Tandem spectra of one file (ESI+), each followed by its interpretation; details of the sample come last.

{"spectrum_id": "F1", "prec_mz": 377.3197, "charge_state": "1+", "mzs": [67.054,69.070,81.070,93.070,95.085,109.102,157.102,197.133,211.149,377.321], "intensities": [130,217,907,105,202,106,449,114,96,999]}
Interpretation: Best ion formula, uncertain: C28H41+. (p = 0.81). Retention time: 315 s.
Peaks: 377.321: C28H41+ (precursor); 211.149: C16H19+; 197.133: C15H17+; 157.102: C12H13+; 109.102: C8H13+; 95.085: C7H11+; 93.070: C7H9+; 81.070: C6H9+; 69.070: C5H9+; 67.054: C5H7+

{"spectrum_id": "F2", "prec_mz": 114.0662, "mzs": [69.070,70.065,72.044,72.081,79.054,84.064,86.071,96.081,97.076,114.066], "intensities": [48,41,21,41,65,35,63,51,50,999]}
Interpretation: Ion formula C4H8N3O+; adduct and structure open. Retention time: 315 s.

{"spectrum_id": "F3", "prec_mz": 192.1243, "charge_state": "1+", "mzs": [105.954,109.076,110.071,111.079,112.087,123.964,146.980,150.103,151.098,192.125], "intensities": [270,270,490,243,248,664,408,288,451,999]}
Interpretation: Ion formula C9H14N5+; adduct and structure open. (p = 0.99). Retention time: 316 s.
Peaks: 192.125: C9H14N5+ (precursor); 151.098: C7H11N4+ (C2H3N lost); 150.103: C8H12N3+ (CH2N2 lost); 112.087: C5H10N3+ (C4H4N2 lost); 110.071: C5H8N3+ (C4H6N2 lost); 109.076: C6H9N2+ (C3H5N3 lost)

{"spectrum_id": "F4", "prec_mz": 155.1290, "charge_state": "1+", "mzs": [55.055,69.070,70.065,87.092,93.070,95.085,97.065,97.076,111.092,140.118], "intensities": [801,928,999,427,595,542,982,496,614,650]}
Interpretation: Best ion formula, uncertain: C7H15N4+. (p = 0.80). Retention time: 316 s.
Peaks: 111.092: C6H11N2+ (CH4N2 lost); 97.076: C5H9N2+ (C2H6N2 lost); 87.092: C4H11N2+ (C3H4N2 lost); 70.065: C4H8N+ (C3H7N3 lost); 69.070: C5H9+ (C2H6N4 lost); 55.055: C4H7+

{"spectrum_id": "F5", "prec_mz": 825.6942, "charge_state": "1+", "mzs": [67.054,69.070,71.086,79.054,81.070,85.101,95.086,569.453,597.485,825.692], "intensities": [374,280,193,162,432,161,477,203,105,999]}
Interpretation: Likely formula C51H94O6 ([M+Na]+, ion C51H94NaO6+). Likely class: Glycerolipids. (p = 0.88). Retention time: 318 s.
Peaks: 825.692: C51H94NaO6+ (precursor); 597.485: C37H66NaO4+; 569.453: C35H62NaO4+; 95.086: C7H11+; 85.101: C6H13+; 81.070: C6H9+; 79.054: C6H7+; 71.086: C5H11+; 69.070: C5H9+; 67.054: C5H7+

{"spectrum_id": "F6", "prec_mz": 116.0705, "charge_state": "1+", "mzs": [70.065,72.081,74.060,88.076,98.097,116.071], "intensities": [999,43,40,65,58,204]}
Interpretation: Likely Proline, O=C(O)C1CCCN1 (C5H9NO2, [M+H]+). Likely class: Carboxylic acids and derivatives. (p = 0.81). Retention time: 319 s.
Peaks: 116.071: C5H10NO2+ (precursor); 88.076: C4H10NO+ (CO lost); 72.081: C4H10N+ (CO2 lost); 70.065: C4H8N+ pyrrolinium (proline/pyrrolidine immonium)
Chance of each structure for C5H9NO2 [M+H]+: Proline, O=C(O)C1CCCN1, p=81%; none of these, p=19%

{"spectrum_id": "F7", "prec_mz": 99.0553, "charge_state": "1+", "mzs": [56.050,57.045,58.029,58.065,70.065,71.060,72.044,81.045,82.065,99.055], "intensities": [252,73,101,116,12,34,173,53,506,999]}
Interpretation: Likely formula C4H6N2O ([M+H]+, ion C4H7N2O+). (p = 0.87). Retention time: 319 s.
Peaks: 99.055: C4H7N2O+ (precursor); 81.045: C4H5N2+ (H2O lost); 72.044: C3H6NO+ (HCN lost); 71.060: C3H7N2+ (CO lost); 58.029: C2H4NO+ (C2H3N lost); 57.045: C2H5N2+ (C2H2O lost); 56.050: C3H6N+ (HNCO lost)

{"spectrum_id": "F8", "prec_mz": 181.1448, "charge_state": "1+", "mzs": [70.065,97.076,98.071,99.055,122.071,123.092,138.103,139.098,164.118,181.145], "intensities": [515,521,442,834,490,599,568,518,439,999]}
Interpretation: Ion formula C9H17N4+; adduct and structure open. (p = 0.98). Retention time: 320 s.
Peaks: 181.145: C9H17N4+ (precursor); 164.118: C9H14N3+ (NH3 lost); 139.098: C6H11N4+ (C3H6 lost); 138.103: C7H12N3+ (C2H5N lost); 123.092: C7H11N2+ (C2H6N2 lost); 122.071: C6H8N3+ (C3H9N lost); 98.071: C4H8N3+ (C5H9N lost); 97.076: C5H9N2+ (C4H8N2 lost); 70.065: C4H8N+

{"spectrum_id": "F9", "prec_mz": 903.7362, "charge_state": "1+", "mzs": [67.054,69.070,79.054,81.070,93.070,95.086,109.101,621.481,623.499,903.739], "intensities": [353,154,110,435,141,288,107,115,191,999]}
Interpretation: Small ions: 109.101 C8H13+, 95.086 C7H11+, 93.070 C7H9+, 81.070 C6H9+, 79.054 C6H7+, 69.070 C5H9+, 67.054 C5H7+. Retention time: 320 s.

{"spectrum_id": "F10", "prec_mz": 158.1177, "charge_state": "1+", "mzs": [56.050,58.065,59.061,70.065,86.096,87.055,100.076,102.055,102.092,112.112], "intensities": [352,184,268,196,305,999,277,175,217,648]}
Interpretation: Likely formula C8H15NO2 ([M+H]+, ion C8H16NO2+). (p = 0.83). Retention time: 321 s.
Peaks: 112.112: C7H14N+ (CH2O2 lost); 102.092: C5H12NO+ (C3H4O lost); 102.055: C4H8NO2+ (C4H8 lost); 100.076: C5H10NO+ (C3H6O lost); 86.096: C5H12N+ (C3H4O2 lost); 70.065: C4H8N+ (C4H8O2 lost); 58.065: C3H8N+; 56.050: C3H6N+
Chance of each structure for C8H15NO2 [M+H]+: 2-(ethenylamino)-4-methylpentanoic acid, C=CNC(CC(C)C)C(=O)O, p=12%; 2-methyl-4-(2-methylpropyl)-1,3-oxazolidin-5-one, CC(C)CC1NC(C)OC1=O, p=4%; none of these, p=84%

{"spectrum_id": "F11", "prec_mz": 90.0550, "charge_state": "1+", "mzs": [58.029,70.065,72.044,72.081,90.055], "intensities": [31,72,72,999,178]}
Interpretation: Ion formula C3H8NO2+; adduct and structure open. Much of the strong signal is not assigned to this ion. Retention time: 322 s.

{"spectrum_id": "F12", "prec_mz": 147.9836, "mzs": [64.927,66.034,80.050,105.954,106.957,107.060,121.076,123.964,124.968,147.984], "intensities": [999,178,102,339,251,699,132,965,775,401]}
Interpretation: Reads as inorganic or metal-containing ion. A better scan would help confirm this. (p = 0.78). Retention time: 322 s.

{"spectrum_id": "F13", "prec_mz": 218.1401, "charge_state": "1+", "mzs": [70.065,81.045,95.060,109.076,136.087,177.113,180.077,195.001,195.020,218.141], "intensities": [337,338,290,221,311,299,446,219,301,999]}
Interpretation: Ion formula C11H16N5+; adduct and structure open. A better scan would help confirm this. (p = 0.93). Retention time: 323 s.
Peaks: 218.141: C11H16N5+ (precursor); 136.087: C7H10N3+ (C4H6N2 lost); 109.076: C6H9N2+; 95.060: C5H7N2+; 81.045: C4H5N2+; 70.065: C4H8N+

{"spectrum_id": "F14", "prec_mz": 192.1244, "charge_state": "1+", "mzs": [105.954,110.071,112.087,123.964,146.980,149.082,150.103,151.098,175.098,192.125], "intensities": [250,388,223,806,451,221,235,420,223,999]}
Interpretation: Ion formula C9H14N5+; adduct and structure open. (p = 0.99). Retention time: 326 s.
Peaks: 192.125: C9H14N5+ (precursor); 175.098: C9H11N4+ (NH3 lost); 151.098: C7H11N4+ (C2H3N lost); 150.103: C8H12N3+ (CH2N2 lost); 149.082: C7H9N4+ (C2H5N lost); 112.087: C5H10N3+ (C4H4N2 lost); 110.071: C5H8N3+ (C4H6N2 lost)

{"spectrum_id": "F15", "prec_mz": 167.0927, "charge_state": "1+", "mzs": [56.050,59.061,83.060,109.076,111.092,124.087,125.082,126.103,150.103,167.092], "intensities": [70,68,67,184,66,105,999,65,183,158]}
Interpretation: Likely formula C7H10N4O ([M+H]+, ion C7H11N4O+). Likely class: Organonitrogen compounds. (p = 0.90). Retention time: 327 s.
Peaks: 167.092: C7H11N4O+ (precursor); 125.082: C5H9N4+ (C2H2O lost); 124.087: C6H10N3+ (HNCO lost); 111.092: C6H11N2+ (CN2O lost); 109.076: C6H9N2+ (CH2N2O lost); 83.060: C4H7N2+ (C3H4N2O lost); 59.061: C2H7N2+; 56.050: C3H6N+
Chance of each structure for C7H10N4O [M+H]+: CC(=O)Nc1nc(C)nc(C)n1 (in silico), p=9%; CC(=O)Nc1nnc(C)c(C)n1 (in silico), p=5%; N-(4-amino-2-methylpyrimidin-5-yl)acetamide, CC(=O)Nc1cnc(C)nc1N, p=4%; none of these, p=82%

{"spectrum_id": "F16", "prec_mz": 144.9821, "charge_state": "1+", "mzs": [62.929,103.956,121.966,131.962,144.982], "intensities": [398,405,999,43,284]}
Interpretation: Reads as inorganic or metal-containing ion. (p = 0.80). Retention time: 330 s.

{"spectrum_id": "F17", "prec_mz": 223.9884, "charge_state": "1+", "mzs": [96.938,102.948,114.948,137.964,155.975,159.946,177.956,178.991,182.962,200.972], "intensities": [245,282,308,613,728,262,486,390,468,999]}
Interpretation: Reads as inorganic or metal-containing ion. (p = 0.80). Retention time: 335 s.

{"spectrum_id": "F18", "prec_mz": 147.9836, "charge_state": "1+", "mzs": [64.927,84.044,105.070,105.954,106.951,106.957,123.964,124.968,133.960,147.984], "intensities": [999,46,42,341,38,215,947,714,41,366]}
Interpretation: Reads as inorganic or metal-containing ion. (p = 0.80). Retention time: 341 s.

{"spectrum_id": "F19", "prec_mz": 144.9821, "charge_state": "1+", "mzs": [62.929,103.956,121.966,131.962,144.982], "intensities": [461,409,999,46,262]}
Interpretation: Reads as inorganic or metal-containing ion. (p = 0.80). Retention time: 342 s.

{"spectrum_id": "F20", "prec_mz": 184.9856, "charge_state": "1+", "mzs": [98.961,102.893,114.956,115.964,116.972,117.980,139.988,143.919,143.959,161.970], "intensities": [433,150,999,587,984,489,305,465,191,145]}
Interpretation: Reads as inorganic or metal-containing ion. (p = 0.80). Retention time: 342 s.

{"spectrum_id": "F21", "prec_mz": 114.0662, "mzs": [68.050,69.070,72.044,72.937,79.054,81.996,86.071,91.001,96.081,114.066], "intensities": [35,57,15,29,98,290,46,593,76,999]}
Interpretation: Ion formula C4H8N3O+; adduct and structure open. A better scan would help confirm this. Retention time: 345 s.

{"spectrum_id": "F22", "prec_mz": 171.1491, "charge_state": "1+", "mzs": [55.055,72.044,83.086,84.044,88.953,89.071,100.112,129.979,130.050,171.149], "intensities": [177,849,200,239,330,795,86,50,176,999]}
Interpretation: Likely formula C9H18N2O ([M+H]+, ion C9H19N2O+). (p = 0.88). Retention time: 345 s.
Peaks: 171.149: C9H19N2O+ (precursor); 100.112: C6H14N+ (C3H5NO lost); 89.071: C3H9N2O+ (C6H10 lost); 84.044: C4H6NO+ (C5H13N lost); 83.086: C6H11+ (C3H8N2O lost); 72.044: C3H6NO+ (C6H13N lost); 55.055: C4H7+
Chance of each structure for C9H18N2O [M+H]+: 3-Cyclohexyl-1,1-dimethylurea, CN(C)C(=O)NC1CCCCC1, p=47%; none of these, p=53%

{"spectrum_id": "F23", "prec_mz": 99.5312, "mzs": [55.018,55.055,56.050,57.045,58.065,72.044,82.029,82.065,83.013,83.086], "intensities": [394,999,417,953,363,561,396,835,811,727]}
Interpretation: No annotation. Retention time: 345 s.

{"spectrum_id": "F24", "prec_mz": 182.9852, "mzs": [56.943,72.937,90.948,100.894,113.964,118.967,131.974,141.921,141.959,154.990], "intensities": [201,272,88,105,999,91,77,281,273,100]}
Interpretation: Reads as inorganic or metal-containing ion. (p = 0.80). Retention time: 345 s.

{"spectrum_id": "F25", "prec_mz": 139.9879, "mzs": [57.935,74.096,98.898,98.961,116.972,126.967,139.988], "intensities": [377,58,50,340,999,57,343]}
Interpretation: Reads as inorganic or metal-containing ion. A better scan would help confirm this. (p = 0.78). Retention time: 346 s.

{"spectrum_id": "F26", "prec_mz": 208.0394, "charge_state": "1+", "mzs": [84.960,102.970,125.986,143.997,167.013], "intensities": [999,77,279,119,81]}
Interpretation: Reads as calcium adduct ion (CaC7H10N3O2+). (p = 0.60). Retention time: 347 s.

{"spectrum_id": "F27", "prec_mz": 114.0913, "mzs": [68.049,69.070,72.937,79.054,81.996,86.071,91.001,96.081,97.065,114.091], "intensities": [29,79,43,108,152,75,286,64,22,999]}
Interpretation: Ion formula C6H12NO+; adduct and structure open. Retention time: 347 s.

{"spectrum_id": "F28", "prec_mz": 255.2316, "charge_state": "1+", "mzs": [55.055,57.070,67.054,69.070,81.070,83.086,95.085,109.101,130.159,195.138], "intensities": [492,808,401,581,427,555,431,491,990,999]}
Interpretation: Ion formula C16H31O2+; adduct and structure open. Likely class: Fatty Acyls. (p = 1.00). Retention time: 348 s.
Peaks: 109.101: C8H13+; 95.085: C7H11+; 83.086: C6H11+; 81.070: C6H9+; 69.070: C5H9+; 67.054: C5H7+; 57.070: C4H9+; 55.055: C4H7+

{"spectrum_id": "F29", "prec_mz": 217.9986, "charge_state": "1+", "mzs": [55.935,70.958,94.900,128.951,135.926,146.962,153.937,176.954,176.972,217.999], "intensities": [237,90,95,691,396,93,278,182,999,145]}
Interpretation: Reads as inorganic or metal-containing ion. (p = 0.80). Retention time: 350 s.

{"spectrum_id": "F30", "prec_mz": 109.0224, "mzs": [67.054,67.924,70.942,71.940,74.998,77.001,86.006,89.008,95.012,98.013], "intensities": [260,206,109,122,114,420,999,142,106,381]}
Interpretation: No confident match or formula. Retention time: 350 s.

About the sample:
Species: Mus musculus
Mass spectrometer: Q Exactive
Preparation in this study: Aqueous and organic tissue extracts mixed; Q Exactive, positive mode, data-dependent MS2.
This injection: extract: aqueous and organic extracts mixed; method: Q Exactive, positive mode, ddMS2; material: oesophagus tissue
Data set: Mice GIMap Oesophagus Positive
